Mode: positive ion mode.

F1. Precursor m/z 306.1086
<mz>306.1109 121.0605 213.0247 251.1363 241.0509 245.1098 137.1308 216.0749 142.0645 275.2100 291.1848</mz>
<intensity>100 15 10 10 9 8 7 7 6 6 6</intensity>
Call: The ion is C17H17NNaO3+. This ion alone may not settle the call. RT = 3.1 min

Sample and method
Study organism: Homo sapiens
MS platform: maXis
Sample metadata: material: culture supernatant; method: C18 reverse phase, positive ESI, maXis Impact HD; setting: anaerobic; strain: Megasphaera micronuciformis DNF00954; medium: brain heart infusion broth; extract: SPE, 100% methanol elution
Project: HMP cultures full set
Accession: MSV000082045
